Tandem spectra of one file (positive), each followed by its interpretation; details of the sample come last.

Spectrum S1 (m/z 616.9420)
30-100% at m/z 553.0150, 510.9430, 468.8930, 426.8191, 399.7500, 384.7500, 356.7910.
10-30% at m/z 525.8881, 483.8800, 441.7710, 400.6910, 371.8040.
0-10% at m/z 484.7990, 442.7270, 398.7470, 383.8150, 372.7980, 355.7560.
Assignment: Likely inorganic or metal-containing ion. Observed at 47.2 min.

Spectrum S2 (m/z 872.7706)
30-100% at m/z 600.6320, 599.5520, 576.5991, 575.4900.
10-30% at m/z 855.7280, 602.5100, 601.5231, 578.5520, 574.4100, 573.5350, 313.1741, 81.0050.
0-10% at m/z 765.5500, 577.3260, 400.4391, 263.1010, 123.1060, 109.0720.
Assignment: Ion formula probably C55H102NO6+. Observed at 47.3 min.

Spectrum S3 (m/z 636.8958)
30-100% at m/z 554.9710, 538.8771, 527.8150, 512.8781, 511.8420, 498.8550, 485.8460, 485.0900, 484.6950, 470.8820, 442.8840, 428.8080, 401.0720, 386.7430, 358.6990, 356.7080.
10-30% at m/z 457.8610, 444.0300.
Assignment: Likely inorganic or metal-containing ion. Observed at 47.3 min.

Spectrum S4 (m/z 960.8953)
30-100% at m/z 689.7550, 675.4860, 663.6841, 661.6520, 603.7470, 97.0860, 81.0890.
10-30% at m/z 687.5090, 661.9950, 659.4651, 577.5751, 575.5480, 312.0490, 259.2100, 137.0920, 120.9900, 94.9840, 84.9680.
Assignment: Ion formula probably C61H118NO6+. Observed at 47.2 min.

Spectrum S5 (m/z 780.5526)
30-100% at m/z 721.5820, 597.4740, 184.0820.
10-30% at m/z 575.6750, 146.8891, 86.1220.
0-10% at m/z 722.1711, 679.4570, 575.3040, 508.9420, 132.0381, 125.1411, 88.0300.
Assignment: Ion formula probably C44H79NO8P+. This scan alone may not settle the call. Observed at 47.2 min.

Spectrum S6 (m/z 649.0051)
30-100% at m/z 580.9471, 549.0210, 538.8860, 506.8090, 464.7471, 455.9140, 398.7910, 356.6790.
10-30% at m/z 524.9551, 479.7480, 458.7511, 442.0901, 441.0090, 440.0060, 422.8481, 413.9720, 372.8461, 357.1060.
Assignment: Likely inorganic or metal-containing ion. Observed at 47.2 min.

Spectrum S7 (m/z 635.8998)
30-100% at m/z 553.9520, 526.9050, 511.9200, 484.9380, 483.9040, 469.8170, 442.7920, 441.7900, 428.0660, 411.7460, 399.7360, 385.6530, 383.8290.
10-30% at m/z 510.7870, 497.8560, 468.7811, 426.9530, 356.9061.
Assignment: Likely inorganic or metal-containing ion. Observed at 47.3 min.

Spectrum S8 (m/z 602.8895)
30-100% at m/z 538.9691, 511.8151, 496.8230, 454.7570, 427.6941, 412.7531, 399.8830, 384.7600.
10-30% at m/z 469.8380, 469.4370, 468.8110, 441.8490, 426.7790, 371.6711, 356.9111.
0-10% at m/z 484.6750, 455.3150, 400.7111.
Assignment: Likely inorganic or metal-containing ion. Observed at 47.2 min.

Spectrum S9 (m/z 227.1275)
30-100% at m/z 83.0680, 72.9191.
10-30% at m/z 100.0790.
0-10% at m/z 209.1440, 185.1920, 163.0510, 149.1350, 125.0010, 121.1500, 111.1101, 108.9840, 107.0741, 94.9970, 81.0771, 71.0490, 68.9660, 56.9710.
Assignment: Ion formula probably C12H19O4+. This scan alone may not settle the call. Some main peaks are unassigned, so the spectrum may be mixed. Observed at 47.2 min.

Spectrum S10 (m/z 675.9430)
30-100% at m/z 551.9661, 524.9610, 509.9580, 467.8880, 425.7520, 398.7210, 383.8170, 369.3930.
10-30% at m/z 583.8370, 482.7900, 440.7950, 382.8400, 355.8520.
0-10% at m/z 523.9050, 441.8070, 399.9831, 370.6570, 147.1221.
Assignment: Likely inorganic or metal-containing ion. Observed at 47.3 min.

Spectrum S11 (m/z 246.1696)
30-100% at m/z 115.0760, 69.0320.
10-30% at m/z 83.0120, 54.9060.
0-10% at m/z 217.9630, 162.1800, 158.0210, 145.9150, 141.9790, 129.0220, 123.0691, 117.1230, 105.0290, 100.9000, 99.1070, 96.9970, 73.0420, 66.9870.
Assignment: Ion formula probably C12H24NO4+. Observed at 47.2 min.

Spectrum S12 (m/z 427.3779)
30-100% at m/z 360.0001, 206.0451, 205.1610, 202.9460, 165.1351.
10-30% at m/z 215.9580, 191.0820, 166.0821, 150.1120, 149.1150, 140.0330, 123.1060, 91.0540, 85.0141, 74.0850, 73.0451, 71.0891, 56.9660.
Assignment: Ion formula probably C26H51O4+. This scan alone may not settle the call. Some main peaks are unassigned, so the spectrum may be mixed. Observed at 47.2 min.

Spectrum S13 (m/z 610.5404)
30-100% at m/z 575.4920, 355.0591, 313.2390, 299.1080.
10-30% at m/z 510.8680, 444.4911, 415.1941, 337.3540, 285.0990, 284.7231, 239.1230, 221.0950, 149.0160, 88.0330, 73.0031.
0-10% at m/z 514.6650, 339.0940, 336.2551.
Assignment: Ion formula probably C37H72NO5+. Observed at 47.2 min.

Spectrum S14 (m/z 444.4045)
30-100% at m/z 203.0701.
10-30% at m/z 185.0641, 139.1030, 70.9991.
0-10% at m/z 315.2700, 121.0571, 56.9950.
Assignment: Ion formula probably C26H54NO4+. This scan alone may not settle the call. Observed at 47.3 min.

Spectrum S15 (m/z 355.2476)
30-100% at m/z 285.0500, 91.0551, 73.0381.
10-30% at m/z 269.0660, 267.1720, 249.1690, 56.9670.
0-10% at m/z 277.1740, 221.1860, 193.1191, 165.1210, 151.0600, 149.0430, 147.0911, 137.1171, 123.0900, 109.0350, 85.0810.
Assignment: Likely siloxane background ion. This scan alone may not settle the call. Observed at 47.2 min.

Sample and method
Sample origin: Homo sapiens
MS platform: Orbitrap Eclipse
Material: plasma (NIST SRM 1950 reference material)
Method: MS/MS in quadrupole linear ion trap
Data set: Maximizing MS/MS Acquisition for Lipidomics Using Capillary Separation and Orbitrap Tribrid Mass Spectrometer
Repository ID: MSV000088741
